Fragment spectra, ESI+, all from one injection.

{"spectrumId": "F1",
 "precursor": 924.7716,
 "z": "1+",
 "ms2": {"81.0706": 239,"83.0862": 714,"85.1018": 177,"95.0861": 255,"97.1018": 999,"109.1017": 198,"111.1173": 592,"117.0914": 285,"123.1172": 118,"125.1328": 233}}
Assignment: Fragments with one fitting formula: 125.1328 C9H17+, 123.1172 C9H15+, 117.0914 C6H13O2+, 111.1173 C8H15+, 109.1017 C8H13+, 97.1018 C7H13+, 95.0861 C7H11+, 85.1018 C6H13+, 83.0862 C6H11+, 81.0706 C6H9+. RT = 11.1 min

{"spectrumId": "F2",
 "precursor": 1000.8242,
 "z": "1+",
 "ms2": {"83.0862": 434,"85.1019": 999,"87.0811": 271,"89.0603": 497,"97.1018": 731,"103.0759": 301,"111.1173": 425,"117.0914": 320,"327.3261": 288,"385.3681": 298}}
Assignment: Fragments with one fitting formula: 117.0914 C6H13O2+, 111.1173 C8H15+, 103.0759 C5H11O2+, 97.1018 C7H13+, 89.0603 C4H9O2+, 87.0811 C5H11O+, 85.1019 C6H13+, 83.0862 C6H11+. Commonly read as 89.0603 (polyethylene glycol unit), though other structures fit. RT = 11.1 min

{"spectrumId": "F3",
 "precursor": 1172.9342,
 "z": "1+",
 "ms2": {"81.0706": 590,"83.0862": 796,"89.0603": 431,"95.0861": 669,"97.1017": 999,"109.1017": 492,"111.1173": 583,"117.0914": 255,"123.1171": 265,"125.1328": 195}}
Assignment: Fragments with one fitting formula: 125.1328 C9H17+, 123.1171 C9H15+, 117.0914 C6H13O2+, 111.1173 C8H15+, 109.1017 C8H13+, 97.1017 C7H13+, 95.0861 C7H11+, 89.0603 C4H9O2+, 83.0862 C6H11+, 81.0706 C6H9+. Commonly read as 89.0603 (polyethylene glycol unit), though other structures fit. RT = 11.1 min

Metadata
Organism: Mus musculus
Instrument: Q Exactive
Study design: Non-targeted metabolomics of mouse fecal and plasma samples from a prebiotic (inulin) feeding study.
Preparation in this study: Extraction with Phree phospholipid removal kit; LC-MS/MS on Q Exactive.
Extract: Phree phospholipid removal kit
Material: plasma
Treatment: inulin prebiotic
Data set: Plasma and Fecal Samples
